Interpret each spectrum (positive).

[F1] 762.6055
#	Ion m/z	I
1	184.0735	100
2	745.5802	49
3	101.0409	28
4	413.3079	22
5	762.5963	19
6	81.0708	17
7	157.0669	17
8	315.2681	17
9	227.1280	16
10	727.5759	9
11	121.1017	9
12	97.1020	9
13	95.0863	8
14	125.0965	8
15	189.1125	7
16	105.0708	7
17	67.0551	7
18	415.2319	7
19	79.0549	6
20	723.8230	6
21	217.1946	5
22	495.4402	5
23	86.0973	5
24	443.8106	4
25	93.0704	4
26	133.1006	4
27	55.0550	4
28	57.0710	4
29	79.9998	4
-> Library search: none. Formula: undetermined. Neutral losses: NH3 to 745.5802. By mass alone: 125.0965 C8H13O+, 121.1017 C9H13+, 105.0708 C8H9+, 97.1020 C7H13+, 95.0863 C7H11+, 81.0708 C6H9+, 79.0549 C6H7+, 67.0551 C5H7+. RT 12.8 min.

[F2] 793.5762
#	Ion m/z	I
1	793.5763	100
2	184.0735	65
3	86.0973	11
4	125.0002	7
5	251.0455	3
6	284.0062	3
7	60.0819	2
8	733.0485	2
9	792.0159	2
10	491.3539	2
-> Likely the lipid PC 34:1;O2 (C42H82NO10P, [M+H]+). The selected precursor is its M+1 isotope peak. RT 12.9 min.

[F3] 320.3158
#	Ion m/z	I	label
1	107.0706	100	C4H11O3+
2	303.2893	80	C18H39O3+ (NH3 lost)
3	89.0604	60
4	57.0708	23	C4H9+
5	71.0863	10	C5H11+
6	85.1016	7	C6H13+
7	270.9355	5
8	115.1373	5
9	146.8614	5
10	58.9686	4
-> [M+NH4]+ of C18H38O3; a weak lead is 2-(2-tetradecoxyethoxy)ethanol, CCCCCCCCCCCCCCOCCOCCO or something close to it. RT 12.9 min.
Structure candidates for C18H38O3 [M+NH4]+, most likely first: 2-(2-tetradecoxyethoxy)ethanol, CCCCCCCCCCCCCCOCCOCCO (0.62) | something else (0.38)

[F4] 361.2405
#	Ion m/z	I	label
1	143.0162	100	C6H7O2S+
2	55.0188	44	C3H3O+
3	175.0424	38	C7H11O3S+ (C12H26O lost)
4	115.0215	22	C5H7OS+
5	329.2143	17
6	193.0528	15	C7H13O4S+ (C12H24 lost)
7	89.0061	10	C3H5OS+
8	361.2376	5
9	57.0707	3
-> [M+H]+ of C19H36O4S; a weak lead is methyl 3-(3-dodecoxy-3-oxopropyl)sulfanylpropanoate, CCCCCCCCCCCCOC(=O)CCSCCC(=O)OC or something close to it. Class: Carboxylic acids and derivatives. RT 12.9 min.
Structure candidates for C19H36O4S [M+H]+, most likely first: methyl 3-(3-dodecoxy-3-oxopropyl)sulfanylpropanoate, CCCCCCCCCCCCOC(=O)CCSCCC(=O)OC (0.68) | something else (0.32)

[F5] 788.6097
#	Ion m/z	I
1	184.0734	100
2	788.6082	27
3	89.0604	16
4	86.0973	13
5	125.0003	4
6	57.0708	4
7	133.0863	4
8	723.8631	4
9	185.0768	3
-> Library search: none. Formula: undetermined. By mass alone: 89.0604 C4H9O2+, 86.0973 C5H12N+. Possible markers: 89.0604 (polyethylene glycol unit). RT 12.9 min.

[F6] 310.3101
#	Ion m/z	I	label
1	135.0448	100
2	57.0709	78	C4H9+
3	109.1018	76	C8H13+
4	265.2517	57
5	83.0864	54	C6H11+
6	161.0958	54
7	69.0707	53	C5H9+
8	95.0864	53	C7H11+
9	121.1012	45	C9H13+ (C11H27NO lost)
10	97.9507	43
11	67.0550	36	C5H7+
-> Tentative composition C20H40NO+. RT 12.9 min.

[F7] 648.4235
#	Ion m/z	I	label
1	184.0735	100
2	648.4238	54	precursor
3	86.0971	12	C5H12N+
4	125.0002	5	C2H6O4P+
-> Tentative composition C33H63NO9P+. RT 12.9 min.

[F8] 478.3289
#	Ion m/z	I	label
1	339.2896	100	C21H39O3+ (C3H10NO3P lost)
2	71.8836	20
3	91.0579	7
4	95.0863	7	C7H11+
5	81.0705	7	C6H9+
6	97.1019	6	C7H13+
7	104.1073	6	C5H14NO+
8	57.0705	6	C4H9+
9	69.0708	5	C5H9+
10	375.0672	5
11	103.0405	5
12	89.0600	5
13	109.1025	5	C8H13+
14	83.0863	5	C6H11+
15	71.0864	5	C5H11+
16	83.0082	4
17	85.1018	4	C6H13+
18	128.0405	4
19	94.9974	4
20	126.8295	4
-> Tentatively the lipid LPC 16:0 (C24H50NO7P, [M+H-H2O]+). This ion alone may not settle the call. RT 12.9 min.

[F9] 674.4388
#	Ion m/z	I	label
1	184.0735	100
2	674.4417	47	precursor
3	86.0970	11	C5H12N+
4	125.0001	5	C2H6O4P+
-> Tentative composition C35H65NO9P+. Class: Glycerophospholipids. RT 12.8 min.

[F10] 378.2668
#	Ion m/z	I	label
1	143.0163	100	C6H7O2S+
2	361.2411	56	C19H37O4S+ (NH3 lost)
3	55.0188	44	C3H3O+
4	329.2139	38
5	175.0426	37	C7H11O3S+
6	115.0218	22	C5H7OS+
7	193.0529	18
8	378.2668	15	precursor
9	89.0063	8	C3H5OS+
-> [M+NH4]+ of C19H36O4S; a weak lead is methyl 3-(3-dodecoxy-3-oxopropyl)sulfanylpropanoate, CCCCCCCCCCCCOC(=O)CCSCCC(=O)OC or something close to it. RT 12.9 min.
Structure candidates for C19H36O4S [M+NH4]+, most likely first: methyl 3-(3-dodecoxy-3-oxopropyl)sulfanylpropanoate, CCCCCCCCCCCCOC(=O)CCSCCC(=O)OC (0.65) | something else (0.35)

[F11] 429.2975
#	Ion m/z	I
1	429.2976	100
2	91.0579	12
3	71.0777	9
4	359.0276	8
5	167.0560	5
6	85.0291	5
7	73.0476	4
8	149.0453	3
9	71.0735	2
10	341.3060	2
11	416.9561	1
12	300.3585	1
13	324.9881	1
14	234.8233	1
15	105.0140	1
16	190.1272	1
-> Likely siloxane background ion. A better scan would help confirm this. RT 12.8 min.

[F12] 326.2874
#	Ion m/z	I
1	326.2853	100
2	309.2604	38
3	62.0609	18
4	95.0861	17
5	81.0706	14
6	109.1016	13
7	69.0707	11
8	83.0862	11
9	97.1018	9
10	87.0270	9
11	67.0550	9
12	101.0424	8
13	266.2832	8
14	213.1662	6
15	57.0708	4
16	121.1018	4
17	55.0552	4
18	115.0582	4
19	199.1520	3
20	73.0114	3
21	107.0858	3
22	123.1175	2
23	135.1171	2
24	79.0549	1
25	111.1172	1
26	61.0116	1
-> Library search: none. Formula: undetermined. By mass alone: 121.1018 C9H13+, 109.1016 C8H13+, 107.0858 C8H11+, 97.1018 C7H13+, 95.0861 C7H11+, 83.0862 C6H11+, 81.0706 C6H9+, 69.0707 C5H9+, 67.0550 C5H7+, 62.0609 C2H8NO+. RT 12.8 min.

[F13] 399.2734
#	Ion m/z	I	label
1	399.2744	100	precursor
2	57.0708	26	C4H9+
3	85.0655	16	C5H9O+
4	85.1018	11	C6H13+
5	113.0964	7	C7H13O+
6	83.0499	5	C5H7O+
7	95.0861	2	C7H11+
8	161.0298	1
-> Tentative composition C22H39O6+. RT 12.8 min.
Structure candidates for C22H40O7 [M+H-H2O]+, most likely first: CCCCCCC(=O)OCC(CO)(COC(=O)CCCC)COC(=O)CCCC (in silico) (0.11) | something else (0.89)

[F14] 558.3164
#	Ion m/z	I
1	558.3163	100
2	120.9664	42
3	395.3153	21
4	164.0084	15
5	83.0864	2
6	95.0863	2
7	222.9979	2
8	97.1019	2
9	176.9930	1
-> Ion formula C26H50NNaO8P+; adduct and structure open. RT 12.8 min.

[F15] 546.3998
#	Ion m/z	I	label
1	104.1075	100
2	487.2791	46
3	146.9820	32
4	86.0971	27
5	341.3056	18	C21H41O3+
6	184.0727	3
-> Tentative composition C29H56NO8+. The call may need more than this one scan. RT 12.8 min.

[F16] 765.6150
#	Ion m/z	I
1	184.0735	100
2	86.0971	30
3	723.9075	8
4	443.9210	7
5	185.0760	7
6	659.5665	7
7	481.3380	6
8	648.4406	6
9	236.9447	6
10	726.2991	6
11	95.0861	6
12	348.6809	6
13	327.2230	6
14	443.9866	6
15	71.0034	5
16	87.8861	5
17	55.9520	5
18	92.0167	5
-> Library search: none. Formula: undetermined. By mass alone: 95.0861 C7H11+, 86.0971 C5H12N+. RT 12.9 min.

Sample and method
Organism: Mus musculus
MS platform: Q Exactive
Material: whole brain
Extract: chloroform lipid extract, 3x diluted
Method: reverse phase LC, Q Exactive, positive mode
Genotype: wild type
Dataset: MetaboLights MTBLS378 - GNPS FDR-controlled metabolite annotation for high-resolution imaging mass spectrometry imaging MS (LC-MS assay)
Keywords: GNPS Metabolomics MetaboLights
